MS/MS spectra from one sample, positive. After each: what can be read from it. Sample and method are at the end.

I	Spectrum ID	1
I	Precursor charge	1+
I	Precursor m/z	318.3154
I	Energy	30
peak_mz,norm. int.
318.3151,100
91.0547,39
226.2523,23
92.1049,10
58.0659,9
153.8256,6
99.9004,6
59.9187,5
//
Best ion formula, uncertain: C22H40N+. The call may need more than this one scan. tR 1.3 min.

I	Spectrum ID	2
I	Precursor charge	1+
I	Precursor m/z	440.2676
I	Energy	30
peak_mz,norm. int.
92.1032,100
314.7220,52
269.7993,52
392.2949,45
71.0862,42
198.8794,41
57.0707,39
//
Composition C20H42NO7S+; not identified further. A better scan would help confirm this. Some main peaks are unassigned, so the spectrum may be mixed. tR 1.4 min.

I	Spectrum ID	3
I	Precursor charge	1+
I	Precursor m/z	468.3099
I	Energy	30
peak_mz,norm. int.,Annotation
184.0731,100,C5H15NO4P+
104.1074,98,C5H14NO+
92.1040,39,
62.0061,21,
//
Best ion formula, uncertain: C22H47NO7P+. (p = 0.52). tR 1.4 min.

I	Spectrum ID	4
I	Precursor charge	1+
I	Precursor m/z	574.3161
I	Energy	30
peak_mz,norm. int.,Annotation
209.1172,100,C12H17O3+
105.0704,76,C8H9+
135.0806,53,C9H11O+
92.1062,31,
92.1007,28,
328.7585,20,
91.0546,18,C7H7+
309.0068,17,
370.1611,16,
74.9114,15,
//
Best ion formula, uncertain: C35H44NO6+. The call may need more than this one scan. (p = 0.69). tR 1.5 min.
Chance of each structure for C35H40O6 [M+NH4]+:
- CC(C)(c1ccc(OCC(O)COCc2ccccc2)cc1)c1ccc(OCC(O)COCc2ccccc2)cc1 44%
- not listed 56%

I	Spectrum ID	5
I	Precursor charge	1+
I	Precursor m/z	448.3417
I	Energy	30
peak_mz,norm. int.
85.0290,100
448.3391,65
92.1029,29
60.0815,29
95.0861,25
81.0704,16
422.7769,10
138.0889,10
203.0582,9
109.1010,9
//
Ranked ion formulas (unconfirmed): C27H46NO4+ 0.85. Top candidate: [M+H]+ of C27H45NO4. Assuming C27H46NO4+: fragments: 109.1010 C8H13+, 95.0861 C7H11+, 85.0290 C4H5O2+, 81.0704 C6H9+, 60.0815 C3H10N+. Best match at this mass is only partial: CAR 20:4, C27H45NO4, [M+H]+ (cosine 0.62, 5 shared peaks). tR 1.5 min.

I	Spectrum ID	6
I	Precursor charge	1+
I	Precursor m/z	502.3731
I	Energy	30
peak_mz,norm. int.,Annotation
89.0602,100,
133.0857,59,
71.0862,52,C5H11+
165.0908,38,C10H13O2+
121.0651,35,C8H9O+
291.2304,29,
85.1017,29,C6H13+
361.2716,29,
247.2059,25,C17H27O+
67.0550,22,C5H7+
//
[M+NH4]+ of C27H48O7; a weak lead is CCCCCCCCCc1ccc(OCCOCCOCCOCCOCCOCCO)cc1 or something close to it. Likely class: Phenol ethers. (p = 0.52). tR 1.5 min.
Chance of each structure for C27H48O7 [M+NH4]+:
- CCCCCCCCCc1ccc(OCCOCCOCCOCCOCCOCCO)cc1 41%
- CCCCCCC(C)(C)c1ccc(OCCOCCOCCOCCOCCOCCO)cc1 15%
- CCCCCCCCCc1ccccc1OCCOCCOCCOCCOCCOCCO 5%
- not listed 39%

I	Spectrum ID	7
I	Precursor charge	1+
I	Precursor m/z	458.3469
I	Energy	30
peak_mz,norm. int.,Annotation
89.0603,100,
121.0649,93,C8H9O+
133.0858,77,
71.0863,69,C5H11+
165.0907,60,C10H13O2+
315.1809,56,C16H27O6+ loss of C9H21N
85.1017,39,C6H13+
59.0612,33,
247.2047,29,
209.1172,26,C12H17O3+
//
[M+NH4]+ of C25H44O6; a weak lead is CCCCCCCCCc1ccc(OCCOCCOCCOCCOCCO)cc1 or something close to it. Likely class: Benzene and substituted derivatives. (p = 0.51). tR 1.6 min.
Chance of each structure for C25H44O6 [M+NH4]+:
- CCCCCCCCCc1ccc(OCCOCCOCCOCCOCCO)cc1 17%
- CCCCCCC(C)(C)c1ccc(OCCOCCOCCOCCOCCO)cc1 13%
- not listed 70%

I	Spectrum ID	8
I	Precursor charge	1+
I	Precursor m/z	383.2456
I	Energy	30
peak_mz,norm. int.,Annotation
107.0708,100,C4H11O3+
267.2865,43,
89.0602,34,C4H9O2+
285.2978,30,
71.0863,26,C5H11+
57.0706,19,C4H9+
83.0863,15,C6H11+
142.0209,14,
92.1017,14,
217.9966,13,
//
[M+H]+ of C18H38O6S; a weak lead is 2-(2-tetradecoxyethoxy)ethyl hydrogen sulfate, CCCCCCCCCCCCCCOCCOCCOS(=O)(=O)O or something close to it. Likely class: Organic sulfuric acids and derivatives. A better scan would help confirm this. (p = 0.60). tR 1.6 min.
Chance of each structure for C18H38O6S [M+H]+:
- 2-(2-tetradecoxyethoxy)ethyl hydrogen sulfate, CCCCCCCCCCCCCCOCCOCCOS(=O)(=O)O 60%
- not listed 40%

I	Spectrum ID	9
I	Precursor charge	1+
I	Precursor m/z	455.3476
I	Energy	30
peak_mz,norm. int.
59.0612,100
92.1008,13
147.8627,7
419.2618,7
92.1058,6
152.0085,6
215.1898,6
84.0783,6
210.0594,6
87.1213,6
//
Low-mass fragments fit 59.0612 C2H7N2+. Ranked ion formulas (unconfirmed): C25H47N2O5+ 0.16. tR 1.6 min.

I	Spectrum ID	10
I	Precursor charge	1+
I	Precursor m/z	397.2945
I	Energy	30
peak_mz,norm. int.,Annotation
89.0602,100,
121.0650,82,C8H9O+
92.1015,41,
71.0863,36,C5H11+
85.1018,36,C6H13+
165.0902,34,
133.0862,31,
57.0706,30,C4H9+
277.3142,28,
80.9913,26,
//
[M+H]+ of C23H40O5; a weak lead is nonoxynol 4, CCCCCCCCCc1ccc(OCCOCCOCCOCCO)cc1 or something close to it. (p = 0.50). tR 1.6 min.
Chance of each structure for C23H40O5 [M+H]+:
- CCCCCCC(C)(C)c1ccc(OCCOCCOCCOCCO)cc1 17%
- nonoxynol 4, CCCCCCCCCc1ccc(OCCOCCOCCOCCO)cc1 15%
- not listed 68%

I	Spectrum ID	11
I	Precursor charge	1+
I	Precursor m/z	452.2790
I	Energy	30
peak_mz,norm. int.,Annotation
135.0804,100,C9H11O+
92.1028,20,
236.8792,11,
351.0693,10,
114.9828,9,
//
Best ion formula, uncertain: C28H38NO4+. (p = 0.73). tR 1.6 min.

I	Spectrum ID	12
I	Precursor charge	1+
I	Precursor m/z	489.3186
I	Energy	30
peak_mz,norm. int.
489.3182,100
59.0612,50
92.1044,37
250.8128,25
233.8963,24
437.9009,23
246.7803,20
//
Composition C24H50KO7+; not identified further. This ion alone may not settle the call. Some main peaks are unassigned, so the spectrum may be mixed. tR 1.7 min.

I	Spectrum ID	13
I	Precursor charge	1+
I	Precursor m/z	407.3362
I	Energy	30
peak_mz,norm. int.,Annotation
89.0603,100,
149.0233,53,
71.0861,45,C5H11+
57.0707,40,C4H9+
133.0858,39,
85.1019,15,C6H13+
69.0708,14,C5H9+
92.1058,12,
73.0651,11,C4H9O+
291.2830,11,
//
Likely Laureth-5, CCCCCCCCCCCCOCCOCCOCCOCCOCCO or a close isomer (C22H46O6, [M+H]+). Likely class: Organooxygen compounds. (p = 0.85). tR 1.7 min.
Chance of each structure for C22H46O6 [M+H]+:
- Laureth-5, CCCCCCCCCCCCOCCOCCOCCOCCOCCO 85%
- not listed 15%

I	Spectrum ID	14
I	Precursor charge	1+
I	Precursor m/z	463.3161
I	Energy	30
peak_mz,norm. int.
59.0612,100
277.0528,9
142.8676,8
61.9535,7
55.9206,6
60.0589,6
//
Low-mass fragments fit 59.0612 C2H7N2+. Ranked ion formulas (unconfirmed): C26H43N2O5+ 0.17. tR 1.7 min.

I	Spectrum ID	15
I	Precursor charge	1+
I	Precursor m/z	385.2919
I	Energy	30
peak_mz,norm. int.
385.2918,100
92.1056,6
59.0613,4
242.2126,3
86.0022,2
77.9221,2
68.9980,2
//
Composition C20H42NaO5+; not identified further. This ion alone may not settle the call. tR 1.7 min.

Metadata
Organism: Homo sapiens
MS platform: Thermo Q Exactive Orbitrap
Method: lipidomics, positive mode
Material: cultured CD34+-derived reticulocytes
Extract: MeOH:MeCN:H2O (5:3:2)
Dataset: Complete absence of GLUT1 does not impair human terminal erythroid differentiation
